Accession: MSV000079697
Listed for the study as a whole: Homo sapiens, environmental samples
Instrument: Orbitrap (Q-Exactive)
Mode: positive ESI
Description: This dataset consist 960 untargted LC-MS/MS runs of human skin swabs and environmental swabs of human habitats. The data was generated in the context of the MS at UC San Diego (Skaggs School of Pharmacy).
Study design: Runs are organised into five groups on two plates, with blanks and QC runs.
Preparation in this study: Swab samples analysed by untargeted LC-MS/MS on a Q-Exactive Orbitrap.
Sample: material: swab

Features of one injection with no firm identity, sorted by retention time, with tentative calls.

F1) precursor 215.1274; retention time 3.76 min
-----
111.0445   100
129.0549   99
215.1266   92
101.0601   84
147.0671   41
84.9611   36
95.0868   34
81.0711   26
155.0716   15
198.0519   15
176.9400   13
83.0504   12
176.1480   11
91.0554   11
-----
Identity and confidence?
Tentative formulas, best first: C11H19O4+ 0.24. By mass alone: 129.0549 C6H9O3+, 111.0445 C6H7O2+, 101.0601 C5H9O2+.

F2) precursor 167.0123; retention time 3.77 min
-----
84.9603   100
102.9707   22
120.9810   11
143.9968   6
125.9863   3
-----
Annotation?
Probably not a sample metabolite as such: calcium adduct ion, CaC5H7N2O2+. (p = 0.89)

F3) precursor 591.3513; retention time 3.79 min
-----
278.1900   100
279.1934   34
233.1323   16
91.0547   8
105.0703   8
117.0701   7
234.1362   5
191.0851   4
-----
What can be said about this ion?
By mass alone: 117.0701 C9H9+, 105.0703 C8H9+, 91.0547 C7H7+.

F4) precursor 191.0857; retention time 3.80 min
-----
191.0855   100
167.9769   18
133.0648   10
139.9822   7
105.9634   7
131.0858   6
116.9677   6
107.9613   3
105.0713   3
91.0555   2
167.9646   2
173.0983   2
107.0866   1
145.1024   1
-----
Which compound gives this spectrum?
Ion formula probably C15H11+. Possibly formed in the source.

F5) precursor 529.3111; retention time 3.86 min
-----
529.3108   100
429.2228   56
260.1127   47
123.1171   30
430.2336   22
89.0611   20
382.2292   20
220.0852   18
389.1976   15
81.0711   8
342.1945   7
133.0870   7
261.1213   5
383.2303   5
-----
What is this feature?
By mass alone: 133.0870 C6H13O3+, 123.1171 C9H15+.

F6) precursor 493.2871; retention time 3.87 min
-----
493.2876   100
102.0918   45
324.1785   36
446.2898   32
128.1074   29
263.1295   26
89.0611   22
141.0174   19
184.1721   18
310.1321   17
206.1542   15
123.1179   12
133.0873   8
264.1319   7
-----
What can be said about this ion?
Likely formula C24H42N2O7 ([M+Na]+, ion C24H42N2NaO7+). (p = 0.72).
Peak formulas, by exact mass: 493.2876: C24H42N2NaO7+ (precursor); 324.1785: C15H27NNaO5+; 263.1295: C15H19O4+; 206.1542: C13H20NO+; 128.1074: C7H14NO+; 123.1179: C9H15+; 102.0918: C5H12NO+

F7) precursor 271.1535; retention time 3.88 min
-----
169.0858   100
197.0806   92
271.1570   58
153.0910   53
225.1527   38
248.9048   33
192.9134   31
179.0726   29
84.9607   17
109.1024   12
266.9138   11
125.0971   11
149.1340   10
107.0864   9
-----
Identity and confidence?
Tentative formulas, best first: C14H23O5+ 0.30. Precursor loses C6H10O4 to 125.0971. By mass alone: 125.0971 C8H13O+, 107.0864 C8H11+.

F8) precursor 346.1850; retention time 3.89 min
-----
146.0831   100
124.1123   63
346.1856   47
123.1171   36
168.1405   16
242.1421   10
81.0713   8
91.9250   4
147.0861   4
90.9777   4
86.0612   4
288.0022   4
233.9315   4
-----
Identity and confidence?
By mass alone: 124.1123 C8H14N+, 123.1171 C9H15+.

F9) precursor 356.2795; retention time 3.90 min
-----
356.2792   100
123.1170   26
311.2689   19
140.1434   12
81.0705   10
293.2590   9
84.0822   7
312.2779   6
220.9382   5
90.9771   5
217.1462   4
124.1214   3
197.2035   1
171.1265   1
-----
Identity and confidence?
The ion is C20H38NO4+. This scan alone may not settle the call.

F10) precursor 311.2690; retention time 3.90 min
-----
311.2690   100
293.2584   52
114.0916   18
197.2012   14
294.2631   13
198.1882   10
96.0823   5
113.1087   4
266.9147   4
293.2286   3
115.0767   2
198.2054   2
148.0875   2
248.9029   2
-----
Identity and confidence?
Ion formula probably C18H35N2O2+. This scan alone may not settle the call. (p = 0.85).
Peak formulas, by exact mass: 311.2690: C18H35N2O2+ (precursor); 293.2584: C18H33N2O+; 197.2012: C12H25N2+; 114.0916: C6H12NO+

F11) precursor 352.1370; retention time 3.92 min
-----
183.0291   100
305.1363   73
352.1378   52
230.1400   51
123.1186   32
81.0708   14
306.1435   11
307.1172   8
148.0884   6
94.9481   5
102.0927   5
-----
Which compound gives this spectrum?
Tentative formulas, best first: C15H23NNaO7+ 0.35. By mass alone: 81.0708 C6H9+.

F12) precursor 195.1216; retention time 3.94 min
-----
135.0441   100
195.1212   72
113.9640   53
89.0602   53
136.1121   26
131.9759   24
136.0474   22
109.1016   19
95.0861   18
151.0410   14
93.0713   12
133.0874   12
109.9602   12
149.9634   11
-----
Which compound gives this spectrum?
Ion formula probably C11H16NO2+. What was isolated is the M+1 isotope of that ion. (p = 0.74)

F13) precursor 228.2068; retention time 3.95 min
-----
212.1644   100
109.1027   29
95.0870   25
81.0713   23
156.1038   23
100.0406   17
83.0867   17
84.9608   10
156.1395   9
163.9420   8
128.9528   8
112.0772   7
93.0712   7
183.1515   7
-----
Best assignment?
Ion formula probably C12H26N3O+. The call may need more than this one scan.

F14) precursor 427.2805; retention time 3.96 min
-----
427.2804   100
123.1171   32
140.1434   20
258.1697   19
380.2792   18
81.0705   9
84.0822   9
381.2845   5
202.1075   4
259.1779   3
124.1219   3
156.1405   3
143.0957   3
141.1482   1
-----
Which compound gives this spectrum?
Ion formula probably C22H39N2O6+. (p = 0.68).
Peak formulas, by exact mass: 427.2804: C22H39N2O6+ (precursor); 258.1697: C13H24NO4+; 202.1075: C9H16NO4+; 140.1434: C9H18N+; 123.1171: C9H15+; 81.0705: C6H9+

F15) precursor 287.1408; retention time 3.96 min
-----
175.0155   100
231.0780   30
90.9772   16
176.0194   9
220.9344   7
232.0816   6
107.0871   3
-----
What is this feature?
Ion formula probably C14H24O4P+. (p = 0.64).
Peak formulas, by exact mass: 231.0780: C10H16O4P+; 175.0155: C6H8O4P+
Candidates for C14H23O4P [M+H]+, with the chance of each: dibutyl phenyl phosphate, CCCCOP(=O)(OCCCC)Oc1ccccc1 (0.38); none of these (0.62)

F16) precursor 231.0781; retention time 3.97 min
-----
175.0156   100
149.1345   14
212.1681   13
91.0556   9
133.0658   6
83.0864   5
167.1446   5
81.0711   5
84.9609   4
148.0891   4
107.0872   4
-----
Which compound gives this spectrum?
Ion formula probably C12H16KO2+. Another ion of the same compound would help confirm this. (p = 0.50).
Peak formulas, by exact mass: 175.0156: C8H8KO2+; 133.0658: C9H9O+; 83.0864: C6H11+; 81.0711: C6H9+

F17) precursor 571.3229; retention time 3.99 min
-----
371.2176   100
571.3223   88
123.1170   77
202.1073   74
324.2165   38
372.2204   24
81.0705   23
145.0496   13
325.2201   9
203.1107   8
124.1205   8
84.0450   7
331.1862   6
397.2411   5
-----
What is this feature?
By mass alone: 123.1170 C9H15+, 84.0450 C4H6NO+, 81.0705 C6H9+.

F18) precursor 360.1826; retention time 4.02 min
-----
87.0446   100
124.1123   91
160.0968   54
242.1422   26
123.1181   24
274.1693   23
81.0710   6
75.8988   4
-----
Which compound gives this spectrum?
By mass alone: 124.1123 C8H14N+, 87.0446 C4H7O2+.

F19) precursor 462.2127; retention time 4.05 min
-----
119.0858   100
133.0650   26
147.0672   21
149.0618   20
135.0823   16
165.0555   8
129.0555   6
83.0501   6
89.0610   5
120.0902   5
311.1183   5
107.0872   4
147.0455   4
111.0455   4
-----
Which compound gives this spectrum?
Likely formula C24H28O8 ([M+NH4]+, ion C24H32NO8+). This scan alone may not settle the call. (p = 0.82).
Peak formulas, by exact mass: 165.0555: C9H9O3+; 133.0650: C9H9O+; 129.0555: C6H9O3+; 119.0858: C9H11+; 83.0501: C5H7O+

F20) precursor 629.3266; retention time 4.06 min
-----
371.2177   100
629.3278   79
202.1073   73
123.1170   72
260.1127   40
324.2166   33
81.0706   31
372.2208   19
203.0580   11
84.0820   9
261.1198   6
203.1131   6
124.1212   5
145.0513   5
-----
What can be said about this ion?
By mass alone: 145.0513 C7H5N4+, 123.1170 C9H15+, 81.0706 C6H9+.

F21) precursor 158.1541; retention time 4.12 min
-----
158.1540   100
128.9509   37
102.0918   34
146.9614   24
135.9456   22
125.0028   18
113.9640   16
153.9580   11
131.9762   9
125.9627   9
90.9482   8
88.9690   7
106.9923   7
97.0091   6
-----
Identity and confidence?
Ion formula probably C9H20NO+.

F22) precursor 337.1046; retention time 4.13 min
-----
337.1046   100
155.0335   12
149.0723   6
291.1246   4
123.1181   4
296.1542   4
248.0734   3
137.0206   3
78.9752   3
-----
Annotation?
Ion formula probably C18H18NaO5+. Another ion of the same compound would help confirm this.

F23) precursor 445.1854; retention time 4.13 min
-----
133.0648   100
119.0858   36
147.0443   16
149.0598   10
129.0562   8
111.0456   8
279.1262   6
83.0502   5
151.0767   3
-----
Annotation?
The ion is C24H29O8+. This scan alone may not settle the call. (p = 0.95).
Peak formulas, by exact mass: 149.0598: C9H9O2+; 147.0443: C9H7O2+; 133.0648: C9H9O+; 119.0858: C9H11+; 83.0502: C5H7O+

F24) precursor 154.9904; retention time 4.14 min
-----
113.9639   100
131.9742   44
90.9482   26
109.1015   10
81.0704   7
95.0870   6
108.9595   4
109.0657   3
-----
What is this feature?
Probably not a sample metabolite as such: iron adduct ion, FeC4H7N2O+. (p = 0.92)

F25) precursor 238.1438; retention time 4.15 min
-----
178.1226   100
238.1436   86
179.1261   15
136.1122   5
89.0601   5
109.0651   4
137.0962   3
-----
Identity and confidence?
Likely formula C13H19NO3 ([M+H]+, ion C13H20NO3+). (p = 0.77).
Peak formulas, by exact mass: 238.1436: C13H20NO3+ (precursor); 178.1226: C11H16NO+; 136.1122: C9H14N+

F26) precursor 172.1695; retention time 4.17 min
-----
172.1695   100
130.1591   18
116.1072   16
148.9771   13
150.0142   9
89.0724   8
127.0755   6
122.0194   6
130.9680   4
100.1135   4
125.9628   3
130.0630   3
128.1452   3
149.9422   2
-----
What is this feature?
The ion is C10H22NO+. This scan alone may not settle the call.

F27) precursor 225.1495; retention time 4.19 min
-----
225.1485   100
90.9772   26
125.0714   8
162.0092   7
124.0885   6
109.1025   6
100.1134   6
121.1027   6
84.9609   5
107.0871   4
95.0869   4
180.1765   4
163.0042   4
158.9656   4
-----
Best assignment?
Ion formula probably C13H21O3+. This scan alone may not settle the call.

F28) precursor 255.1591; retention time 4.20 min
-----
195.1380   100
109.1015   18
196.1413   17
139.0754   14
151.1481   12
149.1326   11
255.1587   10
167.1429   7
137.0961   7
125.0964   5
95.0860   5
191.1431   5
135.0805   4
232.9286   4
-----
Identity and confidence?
Likely formula C14H22O4 ([M+H]+, ion C14H23O4+). (p = 0.89).
Peak formulas, by exact mass: 255.1587: C14H23O4+ (precursor); 195.1380: C12H19O2+; 191.1431: C13H19O+; 167.1429: C11H19O+; 151.1481: C11H19+; 149.1326: C11H17+; 139.0754: C8H11O2+; 137.0961: C9H13O+; 135.0805: C9H11O+; 125.0964: C8H13O+; 109.1015: C8H13+; 95.0860: C7H11+

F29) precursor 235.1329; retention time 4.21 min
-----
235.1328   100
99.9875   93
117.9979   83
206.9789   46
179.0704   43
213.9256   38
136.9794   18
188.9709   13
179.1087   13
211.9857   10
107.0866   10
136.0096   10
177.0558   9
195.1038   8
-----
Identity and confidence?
Ion formula probably C14H19O3+. Much of the strong signal is not assigned to this ion.
